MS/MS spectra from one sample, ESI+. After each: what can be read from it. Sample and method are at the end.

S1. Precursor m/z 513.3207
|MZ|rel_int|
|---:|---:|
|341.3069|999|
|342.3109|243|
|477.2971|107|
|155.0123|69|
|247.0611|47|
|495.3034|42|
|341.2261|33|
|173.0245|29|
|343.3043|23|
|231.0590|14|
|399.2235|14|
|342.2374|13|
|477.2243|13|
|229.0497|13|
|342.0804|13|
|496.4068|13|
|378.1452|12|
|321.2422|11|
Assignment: Likely the lipid LPG 18:0 (C24H49O9P, [M+H]+). Confidence 0.75. Retention 404 s.
Peaks:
  495.3034 C24H48O8P+ (loss of H2O)
  477.2971 C24H46O7P+ (loss of 2 H2O)
  341.3069 C21H41O3+

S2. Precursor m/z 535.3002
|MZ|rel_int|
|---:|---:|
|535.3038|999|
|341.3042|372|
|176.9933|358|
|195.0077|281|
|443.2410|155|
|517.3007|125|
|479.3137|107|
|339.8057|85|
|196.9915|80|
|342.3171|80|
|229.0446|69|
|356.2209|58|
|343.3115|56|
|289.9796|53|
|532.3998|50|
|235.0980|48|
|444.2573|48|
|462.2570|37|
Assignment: A weak lead: LPG 18:0, C24H49O9P, [M+Na]+. This ion alone may not settle the call. Confidence 0.69. Retention 405 s.
Peaks:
  535.3038 precursor
  443.2410 C19H40O9P+ (loss of C5H9Na)
  341.3042 C21H41O3+
  235.0980 C13H15O4+

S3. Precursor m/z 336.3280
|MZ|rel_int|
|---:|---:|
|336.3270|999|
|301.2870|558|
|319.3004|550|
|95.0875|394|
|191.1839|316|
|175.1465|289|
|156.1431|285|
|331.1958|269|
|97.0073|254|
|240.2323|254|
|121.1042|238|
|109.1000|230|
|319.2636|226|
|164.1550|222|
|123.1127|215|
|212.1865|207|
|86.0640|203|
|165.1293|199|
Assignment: Best ion formula, uncertain: C22H42NO+. A better scan would help confirm this. Some main peaks are unassigned, so the spectrum may be mixed. Retention 411 s.

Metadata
Sample origin: Staphylococcus haemolyticus
Mass spectrometer: maXis
Sample metadata: medium: Tryptic Soy Broth; material: bacterial culture supernatant extract; extract: methanol; setting: healthy human skin isolate
Dataset: Staphylococcus healthy skin isolates
Repository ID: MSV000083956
